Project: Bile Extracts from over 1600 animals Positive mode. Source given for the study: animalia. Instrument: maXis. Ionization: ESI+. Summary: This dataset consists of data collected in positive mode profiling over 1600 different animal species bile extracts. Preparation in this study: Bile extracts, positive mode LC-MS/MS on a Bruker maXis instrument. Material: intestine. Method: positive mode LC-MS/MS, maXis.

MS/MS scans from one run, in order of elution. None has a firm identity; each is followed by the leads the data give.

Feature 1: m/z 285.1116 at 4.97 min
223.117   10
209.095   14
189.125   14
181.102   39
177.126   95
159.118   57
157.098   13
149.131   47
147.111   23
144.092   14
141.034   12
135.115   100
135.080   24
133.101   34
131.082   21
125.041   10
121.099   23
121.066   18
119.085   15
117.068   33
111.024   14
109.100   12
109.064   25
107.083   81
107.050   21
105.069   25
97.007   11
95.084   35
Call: Precursor loses C2H8NO4P to 144.092. Fragments with one fitting formula: 159.118 C12H15+, 147.111 C6H15N2O2+, 133.101 C10H13+, 119.085 C9H11+, 107.050 C7H7O+, 105.069 C8H9+.

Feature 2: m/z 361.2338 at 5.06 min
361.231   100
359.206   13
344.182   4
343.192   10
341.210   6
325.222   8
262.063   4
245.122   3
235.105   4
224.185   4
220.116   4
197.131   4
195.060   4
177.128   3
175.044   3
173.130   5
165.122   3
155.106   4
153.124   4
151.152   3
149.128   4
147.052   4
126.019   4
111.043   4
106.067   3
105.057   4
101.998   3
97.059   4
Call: Fragments with one fitting formula: 149.128 C6H17N2O2+, 126.019 C5H4NO3+.

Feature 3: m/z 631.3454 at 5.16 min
631.345   67 <C33H52NaO10+ precursor>
457.317   6
456.315   25
456.207   2
455.311   100 <C27H44NaO4+>
199.021   4
Call: Ion C33H52NaO10+, likely [M+Na]+ of C33H52O10; structure open. Class: Steroids and steroid derivatives. Confidence 0.85.

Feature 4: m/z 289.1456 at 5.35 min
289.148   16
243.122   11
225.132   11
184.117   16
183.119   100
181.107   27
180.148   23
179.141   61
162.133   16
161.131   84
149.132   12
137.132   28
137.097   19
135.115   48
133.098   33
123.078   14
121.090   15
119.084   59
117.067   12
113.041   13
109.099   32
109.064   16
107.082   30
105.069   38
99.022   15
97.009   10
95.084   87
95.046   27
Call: Fragments with one fitting formula: 149.132 C11H17+, 137.097 C9H13O+. Tentative formulas, best first: C13H22N4NaS+ (82% of fragment height).

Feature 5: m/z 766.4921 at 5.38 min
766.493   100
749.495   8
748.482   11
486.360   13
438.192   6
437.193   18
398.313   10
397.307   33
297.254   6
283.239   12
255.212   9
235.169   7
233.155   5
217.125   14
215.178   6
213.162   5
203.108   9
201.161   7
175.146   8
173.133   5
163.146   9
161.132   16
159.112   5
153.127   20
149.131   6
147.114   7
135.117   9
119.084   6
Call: Precursor loses H2O to 748.482. Fragments with one fitting formula: 173.133 C13H17+, 161.132 C12H17+, 135.117 C10H15+.

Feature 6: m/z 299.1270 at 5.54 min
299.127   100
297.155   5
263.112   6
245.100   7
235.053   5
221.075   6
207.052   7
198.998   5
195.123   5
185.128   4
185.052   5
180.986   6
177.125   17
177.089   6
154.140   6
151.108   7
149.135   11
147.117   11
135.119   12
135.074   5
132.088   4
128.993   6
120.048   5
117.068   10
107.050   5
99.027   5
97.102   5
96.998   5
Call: Tentative composition C18H19O4+.

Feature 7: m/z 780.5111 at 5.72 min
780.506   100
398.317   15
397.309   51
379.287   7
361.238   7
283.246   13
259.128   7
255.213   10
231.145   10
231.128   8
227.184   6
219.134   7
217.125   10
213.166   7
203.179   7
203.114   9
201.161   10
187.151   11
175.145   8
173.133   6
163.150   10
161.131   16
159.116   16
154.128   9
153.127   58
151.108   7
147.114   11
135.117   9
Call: Fragments with one fitting formula: 173.133 C13H17+, 135.117 C10H15+.

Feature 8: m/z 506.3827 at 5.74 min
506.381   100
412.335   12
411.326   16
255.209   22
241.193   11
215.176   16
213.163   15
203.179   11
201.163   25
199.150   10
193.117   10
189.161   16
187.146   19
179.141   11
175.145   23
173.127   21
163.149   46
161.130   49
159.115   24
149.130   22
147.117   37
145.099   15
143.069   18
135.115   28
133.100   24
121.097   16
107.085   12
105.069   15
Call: Tentative composition C30H52NO5+.

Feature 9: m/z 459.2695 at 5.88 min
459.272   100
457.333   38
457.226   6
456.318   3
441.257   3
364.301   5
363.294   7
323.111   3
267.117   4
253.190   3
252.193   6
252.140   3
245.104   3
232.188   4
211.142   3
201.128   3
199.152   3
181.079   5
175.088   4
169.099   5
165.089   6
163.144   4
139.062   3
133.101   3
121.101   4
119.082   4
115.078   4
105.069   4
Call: Fragments with one fitting formula: 133.101 C10H13+, 121.101 C9H13+, 105.069 C8H9+.

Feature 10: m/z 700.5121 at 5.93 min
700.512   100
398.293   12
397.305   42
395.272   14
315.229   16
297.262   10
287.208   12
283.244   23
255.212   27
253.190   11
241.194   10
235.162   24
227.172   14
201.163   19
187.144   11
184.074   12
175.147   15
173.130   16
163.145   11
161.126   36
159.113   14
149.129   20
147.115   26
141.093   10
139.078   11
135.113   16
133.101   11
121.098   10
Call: Fragments with one fitting formula: 133.101 C10H13+.

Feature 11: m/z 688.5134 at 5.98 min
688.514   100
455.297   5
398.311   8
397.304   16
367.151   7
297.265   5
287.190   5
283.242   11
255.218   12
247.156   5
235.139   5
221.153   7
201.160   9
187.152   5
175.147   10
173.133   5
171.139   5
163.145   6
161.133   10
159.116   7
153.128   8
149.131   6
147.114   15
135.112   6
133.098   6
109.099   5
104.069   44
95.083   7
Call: Fragments with one fitting formula: 173.133 C13H17+, 161.133 C12H17+, 135.112 C5H15N2O2+.

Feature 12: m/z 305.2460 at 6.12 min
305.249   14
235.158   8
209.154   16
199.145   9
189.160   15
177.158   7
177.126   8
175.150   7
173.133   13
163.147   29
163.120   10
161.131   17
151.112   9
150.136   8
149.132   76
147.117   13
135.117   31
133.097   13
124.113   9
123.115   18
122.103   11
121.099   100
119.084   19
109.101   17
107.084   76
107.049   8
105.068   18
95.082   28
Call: Ion formula C20H33O2+; adduct and structure open. Some main peaks are unassigned, so the spectrum may be mixed.

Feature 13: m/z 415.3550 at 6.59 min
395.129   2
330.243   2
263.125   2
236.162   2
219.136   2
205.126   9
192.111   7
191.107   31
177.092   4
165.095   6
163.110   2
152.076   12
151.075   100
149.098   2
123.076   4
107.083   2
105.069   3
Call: Tentative formulas, best first: C28H47O2+ (40% of fragment height). If C28H47O2+: assigned ions: 191.107 C12H15O2+, 177.092 C11H13O2+, 151.075 C9H11O2+.

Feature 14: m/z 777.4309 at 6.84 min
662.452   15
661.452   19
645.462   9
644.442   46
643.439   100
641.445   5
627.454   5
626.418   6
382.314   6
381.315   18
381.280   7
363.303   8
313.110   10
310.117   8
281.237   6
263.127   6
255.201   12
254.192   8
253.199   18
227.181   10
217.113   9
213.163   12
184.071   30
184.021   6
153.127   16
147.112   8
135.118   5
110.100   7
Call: Fragments with one fitting formula: 147.112 C6H15N2O2+, 135.118 C10H15+.

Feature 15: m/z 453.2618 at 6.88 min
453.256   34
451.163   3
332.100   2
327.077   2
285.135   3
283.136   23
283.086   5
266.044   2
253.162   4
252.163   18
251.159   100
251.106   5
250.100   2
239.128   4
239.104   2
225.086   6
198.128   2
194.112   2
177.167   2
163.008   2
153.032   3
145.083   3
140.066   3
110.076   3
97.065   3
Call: Tentative composition C29H33N4O+. Some main peaks are unassigned, so the spectrum may be mixed.

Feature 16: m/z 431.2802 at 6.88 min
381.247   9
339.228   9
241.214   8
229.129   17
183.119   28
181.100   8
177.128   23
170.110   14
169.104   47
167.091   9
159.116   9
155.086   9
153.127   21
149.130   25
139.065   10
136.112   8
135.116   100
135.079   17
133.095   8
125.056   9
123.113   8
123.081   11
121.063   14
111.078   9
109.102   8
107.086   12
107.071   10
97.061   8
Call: Fragments with one fitting formula: 159.116 C12H15+, 155.086 C12H11+, 136.112 C9H14N+, 109.102 C8H13+, 107.086 C8H11+.

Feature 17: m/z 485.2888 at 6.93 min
485.290   100 <C29H41O6+ precursor>
351.143   2
317.162   2
316.163   7
315.160   27 <C19H23O4+>
315.116   4
315.098   3
305.138   2 <C17H21O5+>
299.131   2
297.149   3 <C19H21O3+>
281.177   2
273.088   2
266.182   2
265.176   7
233.145   1
201.124   2
200.099   2
193.118   1
173.093   2
133.103   2
130.081   2
123.104   2
119.072   1
Call: [M+H]+ of C29H40O6; best candidate, uncertain: CCCc1ccc(C2OC(C(O)CO)C3OC(c4ccc(CCC)cc4)OC(CCC)C3O2)cc1. A better scan would help confirm this. Confidence 0.63.
Candidates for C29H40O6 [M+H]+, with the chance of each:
- 63% CCCc1ccc(C2OC(C(O)CO)C3OC(c4ccc(CCC)cc4)OC(CCC)C3O2)cc1
- 37% none of these

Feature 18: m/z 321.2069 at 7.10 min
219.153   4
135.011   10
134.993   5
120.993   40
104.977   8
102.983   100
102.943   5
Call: Likely calcium adduct ion: CaC18H33O2+. Confidence 0.56.

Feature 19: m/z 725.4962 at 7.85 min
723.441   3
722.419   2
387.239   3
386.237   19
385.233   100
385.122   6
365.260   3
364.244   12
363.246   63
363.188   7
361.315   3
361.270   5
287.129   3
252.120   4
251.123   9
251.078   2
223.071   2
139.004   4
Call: Ion formula C44H69O8+; adduct and structure open. This ion alone may not settle the call. Some main peaks are unassigned, so the spectrum may be mixed.
